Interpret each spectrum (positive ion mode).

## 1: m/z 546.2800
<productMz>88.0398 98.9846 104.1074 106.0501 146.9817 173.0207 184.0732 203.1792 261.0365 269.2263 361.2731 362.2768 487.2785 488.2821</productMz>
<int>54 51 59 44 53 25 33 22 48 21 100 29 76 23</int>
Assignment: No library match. Formula: undetermined. Fragments with one fitting formula: 106.0501 C3H8NO3+, 104.1074 C5H14NO+, 88.0398 C3H6NO2+. Often a marker: 104.1074 (choline); isomers are possible. Retention time: 879 s.

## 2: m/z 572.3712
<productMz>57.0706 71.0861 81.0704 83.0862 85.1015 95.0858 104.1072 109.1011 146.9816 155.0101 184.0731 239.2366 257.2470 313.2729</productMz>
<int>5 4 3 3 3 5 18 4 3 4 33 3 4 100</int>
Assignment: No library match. Formula: undetermined. Fragments with one fitting formula: 104.1072 C5H14NO+, 57.0706 C4H9+. Often a marker: 104.1072 (choline); isomers are possible. Retention time: 870 s.

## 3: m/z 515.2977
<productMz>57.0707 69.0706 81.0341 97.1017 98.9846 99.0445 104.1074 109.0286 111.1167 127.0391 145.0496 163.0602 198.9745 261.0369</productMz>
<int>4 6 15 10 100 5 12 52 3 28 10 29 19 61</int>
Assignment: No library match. Formula: undetermined. Fragments with one fitting formula: 127.0391 C6H7O3+, 109.0286 C6H5O2+, 104.1074 C5H14NO+, 97.1017 C7H13+, 81.0341 C5H5O+, 69.0706 C5H9+. Retention time: 864 s.

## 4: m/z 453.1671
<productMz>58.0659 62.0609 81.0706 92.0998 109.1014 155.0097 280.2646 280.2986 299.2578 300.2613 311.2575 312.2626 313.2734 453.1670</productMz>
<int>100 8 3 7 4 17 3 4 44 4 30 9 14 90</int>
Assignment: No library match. Formula: undetermined. Fragments with one fitting formula: 62.0609 C2H8NO+, 58.0659 C3H8N+. Retention time: 860 s.

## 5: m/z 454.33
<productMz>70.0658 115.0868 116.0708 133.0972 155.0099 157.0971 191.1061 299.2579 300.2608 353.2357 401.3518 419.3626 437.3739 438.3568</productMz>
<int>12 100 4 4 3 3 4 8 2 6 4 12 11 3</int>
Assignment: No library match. Formula: undetermined. Fragments with one fitting formula: 115.0868 C5H11N2O+, 70.0658 C4H8N+. Retention time: 869 s.

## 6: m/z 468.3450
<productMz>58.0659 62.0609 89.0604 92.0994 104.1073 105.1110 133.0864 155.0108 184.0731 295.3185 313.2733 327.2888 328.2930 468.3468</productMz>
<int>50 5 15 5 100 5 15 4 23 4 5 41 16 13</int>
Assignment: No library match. Formula: undetermined. Fragments with one fitting formula: 133.0864 C6H13O3+, 104.1073 C5H14NO+, 89.0604 C4H9O2+, 58.0659 C3H8N+. Often a marker: 104.1073 (choline), 89.0604 (polyethylene glycol unit); isomers are possible. Retention time: 857 s.

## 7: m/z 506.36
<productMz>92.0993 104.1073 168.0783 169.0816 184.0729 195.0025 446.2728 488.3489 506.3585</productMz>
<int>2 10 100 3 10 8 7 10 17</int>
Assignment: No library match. Formula: undetermined. Fragments with one fitting formula: 104.1073 C5H14NO+. Retention time: 869 s.

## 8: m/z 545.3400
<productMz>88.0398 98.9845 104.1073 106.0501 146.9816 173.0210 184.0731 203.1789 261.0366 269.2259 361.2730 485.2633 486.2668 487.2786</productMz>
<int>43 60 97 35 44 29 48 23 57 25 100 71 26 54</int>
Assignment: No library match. Formula: undetermined. Fragments with one fitting formula: 106.0501 C3H8NO3+, 104.1073 C5H14NO+, 88.0398 C3H6NO2+. Often a marker: 104.1073 (choline); isomers are possible. Retention time: 876 s.

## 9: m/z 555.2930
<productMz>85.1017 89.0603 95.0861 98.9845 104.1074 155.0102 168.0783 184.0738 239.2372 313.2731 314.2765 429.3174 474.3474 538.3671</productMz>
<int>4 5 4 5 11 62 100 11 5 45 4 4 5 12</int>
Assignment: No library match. Formula: undetermined. Fragments with one fitting formula: 104.1074 C5H14NO+, 89.0603 C4H9O2+. Retention time: 881 s.

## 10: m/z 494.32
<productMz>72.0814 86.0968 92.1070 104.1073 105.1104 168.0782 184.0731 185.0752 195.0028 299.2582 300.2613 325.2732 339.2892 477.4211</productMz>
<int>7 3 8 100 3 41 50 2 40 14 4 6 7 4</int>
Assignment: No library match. Formula: undetermined. Fragments with one fitting formula: 104.1073 C5H14NO+, 72.0814 C4H10N+. Often a marker: 104.1073 (choline); isomers are possible. Retention time: 850 s.

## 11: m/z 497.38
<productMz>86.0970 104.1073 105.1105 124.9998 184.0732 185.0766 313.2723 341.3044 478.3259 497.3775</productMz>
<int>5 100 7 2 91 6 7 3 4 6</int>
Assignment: A weak lead: LPC O-17:0, C25H54NO6P, [M+H]+. What was isolated is the M+1 isotope of that ion. (p = 0.56). Retention time: 871 s.

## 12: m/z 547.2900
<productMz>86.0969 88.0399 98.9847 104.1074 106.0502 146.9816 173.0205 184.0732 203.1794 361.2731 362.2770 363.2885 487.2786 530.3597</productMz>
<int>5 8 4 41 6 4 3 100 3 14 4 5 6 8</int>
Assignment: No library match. Formula: undetermined. Fragments with one fitting formula: 106.0502 C3H8NO3+, 104.1074 C5H14NO+, 88.0399 C3H6NO2+, 86.0969 C5H12N+. Often a marker: 104.1074 (choline); isomers are possible. Retention time: 867 s.

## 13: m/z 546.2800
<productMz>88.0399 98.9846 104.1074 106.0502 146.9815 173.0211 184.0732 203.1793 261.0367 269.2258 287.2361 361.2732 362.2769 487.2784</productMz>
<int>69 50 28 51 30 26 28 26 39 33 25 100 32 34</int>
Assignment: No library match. Formula: undetermined. Fragments with one fitting formula: 106.0502 C3H8NO3+, 104.1074 C5H14NO+, 88.0399 C3H6NO2+. Often a marker: 104.1074 (choline); isomers are possible. Retention time: 854 s.

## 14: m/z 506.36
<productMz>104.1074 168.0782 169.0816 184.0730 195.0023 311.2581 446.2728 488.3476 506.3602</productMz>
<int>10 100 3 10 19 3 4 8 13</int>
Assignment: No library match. Formula: undetermined. Fragments with one fitting formula: 104.1074 C5H14NO+. Retention time: 844 s.

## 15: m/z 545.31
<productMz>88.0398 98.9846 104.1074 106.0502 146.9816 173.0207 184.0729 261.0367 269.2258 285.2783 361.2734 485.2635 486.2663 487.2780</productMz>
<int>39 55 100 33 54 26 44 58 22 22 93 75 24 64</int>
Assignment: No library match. Formula: undetermined. Fragments with one fitting formula: 106.0502 C3H8NO3+, 104.1074 C5H14NO+, 88.0398 C3H6NO2+. Often a marker: 104.1074 (choline); isomers are possible. Retention time: 879 s.

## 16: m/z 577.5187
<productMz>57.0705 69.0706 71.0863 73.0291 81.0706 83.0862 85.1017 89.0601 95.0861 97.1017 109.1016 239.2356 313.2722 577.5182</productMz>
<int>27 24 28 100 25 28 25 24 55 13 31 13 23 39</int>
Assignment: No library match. Formula: undetermined. Fragments with one fitting formula: 109.1016 C8H13+, 97.1017 C7H13+, 95.0861 C7H11+, 89.0601 C4H9O2+, 85.1017 C6H13+, 83.0862 C6H11+, 81.0706 C6H9+, 73.0291 C3H5O2+, 71.0863 C5H11+, 69.0706 C5H9+, 57.0705 C4H9+. Often a marker: 89.0601 (polyethylene glycol unit); isomers are possible. Retention time: 848 s.

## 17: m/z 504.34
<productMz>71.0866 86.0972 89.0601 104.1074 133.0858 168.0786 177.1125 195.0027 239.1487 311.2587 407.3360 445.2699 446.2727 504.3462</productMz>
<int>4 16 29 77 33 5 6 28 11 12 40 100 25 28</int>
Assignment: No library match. Formula: undetermined. Fragments with one fitting formula: 104.1074 C5H14NO+, 89.0601 C4H9O2+, 86.0972 C5H12N+. Often a marker: 104.1074 (choline), 89.0601 (polyethylene glycol unit); isomers are possible. Retention time: 865 s.

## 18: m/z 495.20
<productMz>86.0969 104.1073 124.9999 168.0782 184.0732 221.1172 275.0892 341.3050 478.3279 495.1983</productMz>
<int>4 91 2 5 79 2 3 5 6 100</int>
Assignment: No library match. Formula: undetermined. Fragments with one fitting formula: 104.1073 C5H14NO+. Often a marker: 104.1073 (choline); isomers are possible. Retention time: 867 s.

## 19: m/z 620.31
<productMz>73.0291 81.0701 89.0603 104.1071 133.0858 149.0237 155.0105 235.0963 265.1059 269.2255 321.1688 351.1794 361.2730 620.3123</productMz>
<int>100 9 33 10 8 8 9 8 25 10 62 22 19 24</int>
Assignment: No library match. Formula: undetermined. Fragments with one fitting formula: 104.1071 C5H14NO+, 89.0603 C4H9O2+, 81.0701 C6H9+, 73.0291 C3H5O2+. Often a marker: 89.0603 (polyethylene glycol unit); isomers are possible. Retention time: 882 s.

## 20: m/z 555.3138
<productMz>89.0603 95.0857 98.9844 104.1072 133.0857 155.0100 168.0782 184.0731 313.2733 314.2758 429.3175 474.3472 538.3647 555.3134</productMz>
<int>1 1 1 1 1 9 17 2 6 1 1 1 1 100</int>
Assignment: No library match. Formula: undetermined. Fragments with one fitting formula: 104.1072 C5H14NO+, 95.0857 C7H11+, 89.0603 C4H9O2+. Retention time: 883 s.

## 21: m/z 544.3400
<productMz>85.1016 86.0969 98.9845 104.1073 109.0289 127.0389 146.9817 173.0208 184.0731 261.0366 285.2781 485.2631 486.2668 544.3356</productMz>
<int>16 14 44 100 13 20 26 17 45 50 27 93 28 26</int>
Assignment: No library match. Formula: undetermined. Fragments with one fitting formula: 109.0289 C6H5O2+, 104.1073 C5H14NO+, 86.0969 C5H12N+, 85.1016 C6H13+. Often a marker: 104.1073 (choline); isomers are possible. Retention time: 864 s.

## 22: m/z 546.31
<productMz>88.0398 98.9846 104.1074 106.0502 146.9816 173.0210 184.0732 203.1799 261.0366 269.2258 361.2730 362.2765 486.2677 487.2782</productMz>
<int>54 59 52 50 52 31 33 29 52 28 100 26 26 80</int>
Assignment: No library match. Formula: undetermined. Fragments with one fitting formula: 106.0502 C3H8NO3+, 104.1074 C5H14NO+, 88.0398 C3H6NO2+. Often a marker: 104.1074 (choline); isomers are possible. Retention time: 878 s.

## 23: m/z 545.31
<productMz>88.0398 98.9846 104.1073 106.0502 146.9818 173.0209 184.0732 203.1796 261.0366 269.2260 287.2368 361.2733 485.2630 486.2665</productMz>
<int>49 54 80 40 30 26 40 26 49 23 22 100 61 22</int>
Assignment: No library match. Formula: undetermined. Fragments with one fitting formula: 106.0502 C3H8NO3+, 104.1073 C5H14NO+, 88.0398 C3H6NO2+. Often a marker: 104.1073 (choline); isomers are possible. Retention time: 843 s.

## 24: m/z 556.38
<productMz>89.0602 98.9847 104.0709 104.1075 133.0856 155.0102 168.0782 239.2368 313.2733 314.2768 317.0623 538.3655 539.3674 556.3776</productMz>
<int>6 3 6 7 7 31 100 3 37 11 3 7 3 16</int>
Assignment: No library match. Formula: undetermined. Fragments with one fitting formula: 104.1075 C5H14NO+, 104.0709 C4H10NO2+, 89.0602 C4H9O2+. Retention time: 876 s.

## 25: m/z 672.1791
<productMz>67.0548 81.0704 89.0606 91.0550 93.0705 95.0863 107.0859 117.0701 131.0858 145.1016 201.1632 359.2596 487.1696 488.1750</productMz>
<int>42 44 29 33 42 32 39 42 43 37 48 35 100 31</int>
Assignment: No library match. Formula: undetermined. Fragments with one fitting formula: 145.1016 C11H13+, 131.0858 C10H11+, 117.0701 C9H9+, 107.0859 C8H11+, 95.0863 C7H11+, 93.0705 C7H9+, 91.0550 C7H7+, 89.0606 C4H9O2+, 81.0704 C6H9+, 67.0548 C5H7+. Often a marker: 91.0550 (benzyl or tropylium), 89.0606 (polyethylene glycol unit); isomers are possible. Retention time: 873 s.

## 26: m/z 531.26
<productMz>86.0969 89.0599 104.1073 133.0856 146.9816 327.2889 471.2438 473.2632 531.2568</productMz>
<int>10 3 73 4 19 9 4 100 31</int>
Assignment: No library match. Formula: undetermined. Fragments with one fitting formula: 104.1073 C5H14NO+, 86.0969 C5H12N+. Often a marker: 104.1073 (choline); isomers are possible. Retention time: 878 s.

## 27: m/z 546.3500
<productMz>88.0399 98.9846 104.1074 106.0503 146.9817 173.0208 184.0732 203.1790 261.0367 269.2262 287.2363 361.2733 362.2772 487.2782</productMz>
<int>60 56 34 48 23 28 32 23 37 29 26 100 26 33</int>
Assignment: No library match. Formula: undetermined. Fragments with one fitting formula: 106.0503 C3H8NO3+, 104.1074 C5H14NO+, 88.0399 C3H6NO2+. Often a marker: 104.1074 (choline); isomers are possible. Retention time: 861 s.

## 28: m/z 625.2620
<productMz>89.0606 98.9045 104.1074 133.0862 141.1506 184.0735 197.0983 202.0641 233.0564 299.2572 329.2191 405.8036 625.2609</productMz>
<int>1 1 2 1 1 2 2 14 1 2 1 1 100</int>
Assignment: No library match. Formula: undetermined. Fragments with one fitting formula: 133.0862 C6H13O3+, 104.1074 C5H14NO+, 89.0606 C4H9O2+. Often a marker: 104.1074 (choline); isomers are possible. Retention time: 852 s.

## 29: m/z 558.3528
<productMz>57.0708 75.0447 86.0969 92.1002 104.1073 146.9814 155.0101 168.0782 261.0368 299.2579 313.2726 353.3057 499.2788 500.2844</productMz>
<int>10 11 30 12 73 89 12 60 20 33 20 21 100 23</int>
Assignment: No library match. Formula: undetermined. Fragments with one fitting formula: 104.1073 C5H14NO+, 86.0969 C5H12N+, 75.0447 C3H7O2+. Often a marker: 104.1073 (choline); isomers are possible. Retention time: 875 s.

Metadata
Organism or sample type: Theonella swinhoei
Acquired on: Q Exactive
Preparation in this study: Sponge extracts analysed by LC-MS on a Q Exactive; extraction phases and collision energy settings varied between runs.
Title: Theonella swinhoei (white chemotype)
